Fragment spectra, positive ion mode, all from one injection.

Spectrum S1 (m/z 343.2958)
m/z 81.0701, intensità 102 [C6H9+]
m/z 95.0856, intensità 150 [C7H11+]
m/z 105.0335, intensità 74 [C7H5O+]
m/z 109.1013, intensità 72 [C8H13+]
m/z 121.1014, intensità 63 [C9H13+]
m/z 123.0806, intensità 58 [C8H11O+]
m/z 163.0755, intensità 135 [C10H11O2+]
m/z 240.2323, intensità 999 [C15H30NO+]
m/z 241.2357, intensità 163
m/z 291.1951, intensità 90
Result: Composition C19H39N2O3+; not identified further. A better scan would help confirm this. Retention 4.3 min.

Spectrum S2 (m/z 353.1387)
m/z 60.0448, intensità 244
m/z 119.0858, intensità 107 [C9H11+]
m/z 137.0600, intensità 999 [C8H9O2+]
m/z 161.0598, intensità 249 [C10H9O2+]
m/z 177.0549, intensità 136 [C10H9O3+]
m/z 197.0602, intensità 191 [C13H9O2+]
m/z 229.0860, intensità 183 [C14H13O3+]
m/z 253.0860, intensità 89 [C16H13O3+]
m/z 259.0965, intensità 234 [C15H15O4+]
m/z 285.1122, intensità 181 [C17H17O4+]
Result: Tentatively 1,7-bis(4-hydroxy-3-methoxyphenyl)-1,4,6-heptatrien-3-one, COc1cc(C=CC=CC(=O)C=Cc2ccc(O)c(OC)c2)ccc1O or a related isomer (C21H20O5, [M+H]+). Retention 4.3 min.
Ranked candidates for C21H20O5 [M+H]+: 1,7-bis(4-hydroxy-3-methoxyphenyl)-1,4,6-heptatrien-3-one, COc1cc(C=CC=CC(=O)C=Cc2ccc(O)c(OC)c2)ccc1O (0.37) | COc1cc(C=CC(O)=CC(=O)C=Cc2ccc(O)c(C)c2)ccc1O (0.04) | 7,7-bis(4-hydroxy-3-methoxyphenyl)hepta-1,4,6-trien-3-one, C=CC(=O)C=CC=C(c1ccc(O)c(OC)c1)c1ccc(O)c(OC)c1 (0.04) | something else (0.55)

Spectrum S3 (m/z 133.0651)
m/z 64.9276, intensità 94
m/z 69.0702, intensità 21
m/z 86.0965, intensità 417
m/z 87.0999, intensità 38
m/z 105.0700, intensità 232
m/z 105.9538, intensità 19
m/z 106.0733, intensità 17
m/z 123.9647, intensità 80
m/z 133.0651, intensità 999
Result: Mass differences fit CO to 105.0700. By mass alone: 105.0700 C8H9+, 86.0965 C5H12N+, 69.0702 C5H9+. Often a marker: 86.0965 (leucine or isoleucine immonium); isomers are possible. Retention 4.3 min.

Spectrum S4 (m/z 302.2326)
m/z 81.0700, intensità 257 [C6H9+]
m/z 95.0855, intensità 324 [C7H11+]
m/z 109.1013, intensità 360 [C8H13+]
m/z 111.0805, intensità 285 [C7H11O+]
m/z 121.1014, intensità 258 [C9H13+]
m/z 135.1171, intensità 245 [C10H15+]
m/z 175.0968, intensità 295 [C8H15O4+]
m/z 203.1797, intensità 260 [C15H23+]
m/z 267.1961, intensità 255 [C16H27O3+]
m/z 284.0638, intensità 999
Result: Composition C16H32NO4+; not identified further. A better scan would help confirm this. Retention 4.3 min.

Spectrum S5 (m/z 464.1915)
m/z 81.0701, intensità 125 [C6H9+]
m/z 95.0856, intensità 171 [C7H11+]
m/z 109.1014, intensità 141 [C8H13+]
m/z 133.0653, intensità 129 [C9H9O+]
m/z 149.0234, intensità 433 [C8H5O3+]
m/z 149.0599, intensità 999 [C9H9O2+]
m/z 151.0755, intensità 131 [C9H11O2+]
m/z 193.0865, intensità 171 [C11H13O3+]
m/z 300.1227, intensità 243 [C17H18NO4+]
m/z 393.0860, intensità 268
Result: Ion formula probably C23H30NO9+. A better scan would help confirm this. Retention 4.3 min.

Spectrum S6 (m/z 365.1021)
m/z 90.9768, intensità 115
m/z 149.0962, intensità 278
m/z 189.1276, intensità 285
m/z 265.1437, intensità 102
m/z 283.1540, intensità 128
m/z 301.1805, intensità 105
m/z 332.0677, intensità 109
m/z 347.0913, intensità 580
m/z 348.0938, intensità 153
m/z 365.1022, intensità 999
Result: Ion formula probably C21H17O6+. Retention 4.3 min.

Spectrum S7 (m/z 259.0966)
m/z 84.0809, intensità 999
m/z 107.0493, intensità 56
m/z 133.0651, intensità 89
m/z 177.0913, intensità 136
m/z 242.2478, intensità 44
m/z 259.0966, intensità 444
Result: By mass alone: 107.0493 C7H7O+, 84.0809 C5H10N+. Often a marker: 84.0809 (lysine or pipecolate immonium); isomers are possible. Retention 4.3 min.

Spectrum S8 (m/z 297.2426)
m/z 67.0546, intensità 885 [C5H7+]
m/z 69.0702, intensità 118 [C5H9+]
m/z 81.0701, intensità 999 [C6H9+]
m/z 95.0856, intensità 792 [C7H11+]
m/z 109.1014, intensità 739 [C8H13+]
m/z 121.1014, intensità 138 [C9H13+]
m/z 123.1170, intensità 438 [C9H15+]
m/z 133.0651, intensità 246 [C9H9O+]
m/z 137.1328, intensità 144 [C10H17+]
m/z 279.2320, intensità 319 [C18H31O2+]
Result: Tentatively the lipid FA 18:1;O2 (C18H34O4, [M+H-H2O]+). Retention 4.4 min.

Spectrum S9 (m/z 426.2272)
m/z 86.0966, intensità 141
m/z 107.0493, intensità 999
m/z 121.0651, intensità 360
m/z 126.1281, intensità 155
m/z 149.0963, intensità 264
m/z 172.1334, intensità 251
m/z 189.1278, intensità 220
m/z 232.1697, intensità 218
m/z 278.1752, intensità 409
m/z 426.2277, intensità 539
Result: Formula candidates: C25H32NO5+, score 0.87. Assuming C25H32NO5+: fragments: 278.1752 C16H24NO3+, 232.1697 C15H22NO+, 189.1278 C13H17O+, 172.1334 C9H18NO2+, 149.0963 C10H13O+, 126.1281 C8H16N+, 121.0651 C8H9O+, 107.0493 C7H7O+, 86.0966 C5H12N+. Retention 4.4 min.

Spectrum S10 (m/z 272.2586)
m/z 57.0704, intensità 74 [C4H9+]
m/z 58.0656, intensità 158 [C3H8N+]
m/z 71.0858, intensità 41 [C5H11+]
m/z 85.1013, intensità 21 [C6H13+]
m/z 86.0602, intensità 13 [C4H8NO+]
m/z 100.0758, intensità 37 [C5H10NO+]
m/z 104.0707, intensità 214 [C4H10NO2+]
m/z 254.2480, intensità 223 [C16H32NO+]
m/z 255.2514, intensità 43
m/z 272.2586, intensità 999 [C16H34NO2+ precursor]
Result: [M+H]+ of C16H33NO2; probably 2-(Dodecyldimethylammonio)acetate, CCCCCCCCCCCC[N+](C)(C)CC(=O)[O-] or a near isomer. Likely class: Carboxylic acids and derivatives. Retention 4.5 min.
Ranked candidates for C16H33NO2 [M+H]+: 2-(Dodecyldimethylammonio)acetate, CCCCCCCCCCCC[N+](C)(C)CC(=O)[O-] (0.78) | something else (0.22)

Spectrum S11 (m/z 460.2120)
m/z 105.0701, intensità 353 [C8H9+]
m/z 107.0493, intensità 301 [C7H7O+]
m/z 121.0651, intensità 999 [C8H9O+]
m/z 147.0807, intensità 471 [C10H11O+]
m/z 149.0600, intensità 269 [C9H9O2+]
m/z 149.0963, intensità 994 [C10H13O+]
m/z 266.1541, intensità 348 [C18H20NO+]
m/z 269.1901, intensità 786 [C19H25O+]
m/z 312.1595, intensità 669 [C19H22NO3+]
m/z 460.2125, intensità 449 [C28H30NO5+ precursor]
Result: Ion formula probably C28H30NO5+. Retention 4.5 min.

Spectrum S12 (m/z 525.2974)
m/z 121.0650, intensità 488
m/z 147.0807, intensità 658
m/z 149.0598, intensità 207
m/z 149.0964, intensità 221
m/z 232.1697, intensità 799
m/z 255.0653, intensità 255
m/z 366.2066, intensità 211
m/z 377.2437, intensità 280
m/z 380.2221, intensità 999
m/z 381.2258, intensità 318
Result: By mass alone: 149.0964 C10H13O+, 121.0650 C8H9O+. Formula candidates: C30H41N2O6+, score 0.11. Retention 4.5 min.

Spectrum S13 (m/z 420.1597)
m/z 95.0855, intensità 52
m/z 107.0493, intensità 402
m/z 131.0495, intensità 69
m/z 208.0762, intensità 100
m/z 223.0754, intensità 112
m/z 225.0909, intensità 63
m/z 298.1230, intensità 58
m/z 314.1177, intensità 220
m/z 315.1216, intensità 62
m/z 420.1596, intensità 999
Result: Formula candidates: C28H22NO3+, score 0.76; C20H26N3O5S+, score 0.10. If right, neutral C28H21NO3, [M+H]+. Assuming C28H22NO3+: assigned ions: 314.1177 C21H16NO2+, 298.1230 C21H16NO+, 225.0909 C15H13O2+, 223.0754 C15H11O2+, 208.0762 C14H10NO+, 131.0495 C9H7O+, 107.0493 C7H7O+, 95.0855 C7H11+. Retention 4.5 min.

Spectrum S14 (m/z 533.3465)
m/z 81.0702, intensità 61 [C6H9+]
m/z 91.8907, intensità 60
m/z 95.0857, intensità 75 [C7H11+]
m/z 109.1016, intensità 103 [C8H13+]
m/z 165.0915, intensità 66 [C10H13O2+]
m/z 177.0555, intensità 70 [C10H9O3+]
m/z 355.2469, intensità 147 [C18H36NaO5+]
m/z 383.3313, intensità 177 [C27H43O+]
m/z 401.3427, intensità 136 [C27H45O2+]
m/z 533.3466, intensità 999 [C29H50NaO7+ precursor]
Result: Ion formula probably C29H50NaO7+. Another ion of the same compound would help confirm this. Retention 4.5 min.

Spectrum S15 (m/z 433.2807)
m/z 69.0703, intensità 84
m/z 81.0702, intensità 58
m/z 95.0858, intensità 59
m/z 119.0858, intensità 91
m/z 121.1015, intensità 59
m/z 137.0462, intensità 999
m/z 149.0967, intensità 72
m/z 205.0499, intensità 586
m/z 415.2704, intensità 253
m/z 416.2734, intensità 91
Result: Mass differences fit H2O to 415.2704. By mass alone: 149.0967 C10H13O+, 137.0462 C5H5N4O+, 121.1015 C9H13+, 119.0858 C9H11+, 95.0858 C7H11+, 81.0702 C6H9+, 69.0703 C5H9+. Formula candidates: C23H37N4O4+, score 0.33. Retention 4.5 min.

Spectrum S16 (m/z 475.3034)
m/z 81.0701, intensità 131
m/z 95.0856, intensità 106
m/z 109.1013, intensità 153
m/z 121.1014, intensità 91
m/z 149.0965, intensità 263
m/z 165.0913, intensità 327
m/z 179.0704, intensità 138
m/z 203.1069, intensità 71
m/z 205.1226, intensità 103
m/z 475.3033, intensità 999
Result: By mass alone: 165.0913 C10H13O2+, 149.0965 C10H13O+, 121.1014 C9H13+, 109.1013 C8H13+, 95.0856 C7H11+, 81.0701 C6H9+. Formula candidates: C26H44NaO6+, score 0.24. Retention 4.6 min.

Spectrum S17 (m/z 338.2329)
m/z 145.0287, intensità 223 [C9H5O2+]
m/z 147.0443, intensità 851 [C9H7O2+]
m/z 147.0807, intensità 116 [C10H11O+]
m/z 149.0963, intensità 161 [C10H13O+]
m/z 177.0549, intensità 999 [C10H9O3+]
m/z 187.1122, intensità 135
m/z 223.0755, intensità 133
m/z 255.1016, intensità 476
m/z 303.1956, intensità 933 [C19H27O3+]
m/z 304.1991, intensità 193
Result: Ion formula probably C19H32NO4+. Retention 4.6 min.

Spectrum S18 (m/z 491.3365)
m/z 69.0703, intensità 357 [C5H9+]
m/z 81.0701, intensità 625 [C6H9+]
m/z 95.0856, intensità 445 [C7H11+]
m/z 109.1014, intensità 415 [C8H13+]
m/z 123.1169, intensità 298 [C9H15+]
m/z 149.0963, intensità 280 [C10H13O+]
m/z 151.0755, intensità 244 [C9H11O2+]
m/z 165.0911, intensità 349 [C10H13O2+]
m/z 177.0551, intensità 388 [C10H9O3+]
m/z 179.0706, intensità 999 [C10H11O3+]
Result: Ion formula probably C29H47O6+. Retention 4.6 min.

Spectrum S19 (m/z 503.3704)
m/z 55.9284, intensità 39
m/z 55.9297, intensità 41
m/z 81.0701, intensità 46 [C6H9+]
m/z 95.0856, intensità 53 [C7H11+]
m/z 107.0493, intensità 187 [C7H7O+]
m/z 121.1014, intensità 64 [C9H13+]
m/z 163.0755, intensità 36 [C10H11O2+]
m/z 179.0704, intensità 49 [C10H11O3+]
m/z 257.1175, intensità 158
m/z 503.3704, intensità 999 [C29H52NaO5+ precursor]
Result: C29H52NaO5+; most likely C29H52O5 as [M+Na]+. No structure assigned. Another ion of the same compound would help confirm this. Retention 4.6 min.

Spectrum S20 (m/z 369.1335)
m/z 145.0287, intensità 301 [C9H5O2+]
m/z 151.0756, intensità 58 [C9H11O2+ from *C=Cc1ccc(O)c(OC)c1]
m/z 161.0598, intensità 118 [C10H9O2+]
m/z 175.0757, intensità 71 [C11H11O2+]
m/z 177.0549, intensità 999 [C10H9O3+ feruloyl acylium]
m/z 178.0582, intensità 105
m/z 253.0861, intensità 58 [C16H13O3+]
m/z 285.1123, intensità 166 [C17H17O4+]
Result: [M+H]+ of C21H20O6, probably curcumin, COc1cc(C=CC(=O)CC(=O)C=Cc2ccc(O)c(OC)c2)ccc1O. Retention 4.6 min.
Ranked candidates for C21H20O6 [M+H]+: curcumin, COc1cc(C=CC(=O)CC(=O)C=Cc2ccc(O)c(OC)c2)ccc1O (0.87) | something else (0.13)

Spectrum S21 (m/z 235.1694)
m/z 69.0339, intensità 109 [C4H5O+]
m/z 119.0858, intensità 141 [C9H11+]
m/z 125.0964, intensità 439 [C8H13O+]
m/z 137.0965, intensità 899 [C9H13O+]
m/z 138.0998, intensità 95
m/z 151.1120, intensità 784 [C10H15O+]
m/z 152.1155, intensità 87
m/z 179.1069, intensità 999 [C11H15O2+]
m/z 180.1102, intensità 117
m/z 235.1695, intensità 98 [C15H23O2+ precursor]
Result: C15H23O2+; most likely C15H22O2 as [M+H]+. No structure assigned. Retention 4.6 min.
Ranked candidates for C15H22O2 [M+H]+: CC(C)=CC(=O)CC(C)C1CCC(C)=CC1=O (0.25) | 3,7,11-trimethyl-9-oxododeca-2,7,10-trienal, CC(C)=CC(=O)C=C(C)CCCC(C)=CC=O (0.04) | CC(C)=CC(=O)CC1(C)C2CCC1(C)C(=O)C2 (0.03) | something else (0.68)

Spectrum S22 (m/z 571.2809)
m/z 97.1015, intensità 95 [C7H13+]
m/z 109.1012, intensità 125 [C8H13+]
m/z 119.0860, intensità 177 [C9H11+]
m/z 123.0445, intensità 140 [C7H7O2+]
m/z 123.1169, intensità 84 [C9H15+]
m/z 165.0912, intensità 84 [C10H13O2+]
m/z 201.0551, intensità 439 [C12H9O3+]
m/z 286.1440, intensità 999 [C17H20NO3+]
m/z 287.1473, intensità 146
m/z 295.1330, intensità 205 [C19H19O3+]
Result: Ion formula probably C34H39N2O6+. Retention 4.6 min.

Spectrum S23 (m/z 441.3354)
m/z 69.0703, intensità 219 [C5H9+]
m/z 81.0701, intensità 268 [C6H9+]
m/z 95.0856, intensità 342 [C7H11+]
m/z 109.1014, intensità 269 [C8H13+]
m/z 123.1169, intensità 165 [C9H15+]
m/z 149.0963, intensità 999 [C10H13O+]
m/z 151.0756, intensità 169 [C9H11O2+]
m/z 163.0755, intensità 183 [C10H11O2+]
m/z 165.0913, intensità 764 [C10H13O2+]
m/z 189.1280, intensità 175 [C13H17O+]
Result: Tentatively 13'-hydroxy-alpha-tocotrienol, CC(=CCCC(C)=CCCC(C)=CCCC1(C)CCc2c(C)c(O)c(C)c(C)c2O1)CO or a related isomer (C29H44O3, [M+H]+). Likely class: Prenol lipids. Retention 4.6 min.
Ranked candidates for C29H44O3 [M+H]+: 13'-hydroxy-alpha-tocotrienol, CC(=CCCC(C)=CCCC(C)=CCCC1(C)CCc2c(C)c(O)c(C)c(C)c2O1)CO (0.26) | Vatiquinone, CC(C)=CCCC(C)=CCCC(C)=CCCC(C)(O)CCC1=C(C)C(=O)C(C)=C(C)C1=O (0.06) | something else (0.68)

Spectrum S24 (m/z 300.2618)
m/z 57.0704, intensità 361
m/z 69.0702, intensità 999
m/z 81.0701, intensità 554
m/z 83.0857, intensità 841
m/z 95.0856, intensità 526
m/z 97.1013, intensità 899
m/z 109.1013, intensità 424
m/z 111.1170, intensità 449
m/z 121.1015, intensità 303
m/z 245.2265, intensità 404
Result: Ion formula probably C18H35O3+. What was isolated is the M+1 isotope of that ion. Retention 4.7 min.

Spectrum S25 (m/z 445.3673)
m/z 81.0701, intensità 68 [C6H9+]
m/z 95.0856, intensità 64 [C7H11+]
m/z 109.1014, intensità 45 [C8H13+]
m/z 149.0964, intensità 999 [C10H13O+]
m/z 150.0997, intensità 120
m/z 175.1121, intensità 76 [C12H15O+]
m/z 189.1278, intensità 279 [C13H17O+]
m/z 190.1311, intensità 44
m/z 203.1433, intensità 49 [C14H19O+]
Result: C29H49O3+; most likely C29H48O3 as [M+H]+. No structure assigned. Likely class: Prenol lipids. Retention 4.7 min.
Ranked candidates for C29H48O3 [M+H]+: Cc1cc(C)c2c(c1C)OC(C)(CCCC(C)CCCC(C)CCCC(C)C(=O)O)CC2 (in silico) (0.12) | something else (0.88)

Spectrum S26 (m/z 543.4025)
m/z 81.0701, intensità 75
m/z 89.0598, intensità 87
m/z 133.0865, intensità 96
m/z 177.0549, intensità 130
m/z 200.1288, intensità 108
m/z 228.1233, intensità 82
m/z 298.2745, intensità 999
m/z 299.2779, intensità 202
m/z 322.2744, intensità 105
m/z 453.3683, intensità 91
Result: By mass alone: 133.0865 C6H13O3+, 89.0598 C4H9O2+, 81.0701 C6H9+. Retention 4.8 min.

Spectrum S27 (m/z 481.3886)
m/z 81.0700, intensità 64 [C6H9+]
m/z 95.0856, intensità 56 [C7H11+]
m/z 109.1014, intensità 51 [C8H13+]
m/z 149.0963, intensità 999 [C10H13O+]
m/z 150.0996, intensità 107
m/z 165.0912, intensità 67 [C10H13O2+]
m/z 189.1277, intensità 151 [C13H17O+]
m/z 322.2738, intensità 54
Result: C29H53O5+; most likely C29H52O5 as [M+H]+. No structure assigned. Retention 4.8 min.

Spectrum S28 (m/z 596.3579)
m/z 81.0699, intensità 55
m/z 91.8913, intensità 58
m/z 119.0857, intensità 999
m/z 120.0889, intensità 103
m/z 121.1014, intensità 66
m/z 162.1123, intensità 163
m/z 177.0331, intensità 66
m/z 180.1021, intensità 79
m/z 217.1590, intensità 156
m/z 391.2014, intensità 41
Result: By mass alone: 162.1123 C7H16NO3+, 121.1014 C9H13+, 119.0857 C9H11+, 81.0699 C6H9+. Retention 4.8 min.

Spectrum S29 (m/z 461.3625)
m/z 81.0701, intensità 79 [C6H9+]
m/z 95.0856, intensità 93 [C7H11+]
m/z 109.1015, intensità 112 [C8H13+]
m/z 119.0857, intensità 243 [C9H11+]
m/z 149.0963, intensità 831 [C10H13O+]
m/z 165.0912, intensità 999 [C10H13O2+]
m/z 166.0946, intensità 100
m/z 189.1278, intensità 107 [C13H17O+]
m/z 205.1228, intensità 107 [C13H17O2+]
m/z 271.2058, intensità 135 [C19H27O+]
Result: C29H49O4+; most likely C29H48O4 as [M+H]+. No structure assigned. Likely class: Prenol lipids. Retention 4.9 min.
Ranked candidates for C29H48O4 [M+H]+: 13'-carboxy-alpha-tocopherol, Cc1c(C)c2c(c(C)c1O)CCC(C)(CCCC(C)CCCC(C)CCCC(C)C(=O)O)O2 (0.30) | CCCC(Oc1c(C)c(C)c2c(c1C)CCC(C)(CCCC(C)CCCC(C)C)O2)C(=O)O (0.03) | something else (0.67)

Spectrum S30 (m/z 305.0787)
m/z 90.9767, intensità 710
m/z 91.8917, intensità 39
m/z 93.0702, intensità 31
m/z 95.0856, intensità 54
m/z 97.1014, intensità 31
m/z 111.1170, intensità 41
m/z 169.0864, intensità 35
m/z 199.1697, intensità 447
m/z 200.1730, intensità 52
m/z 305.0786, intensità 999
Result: Composition C17H14NaO4+; not identified further. Another ion of the same compound would help confirm this. Much of the strong signal is not assigned to this ion. Retention 4.9 min.

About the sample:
Sample origin: Homo sapiens
MS platform: Q Exactive
Study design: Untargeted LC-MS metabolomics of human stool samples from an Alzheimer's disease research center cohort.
Material: stool
Study: U19 Stanford ADRC Samples
MassIVE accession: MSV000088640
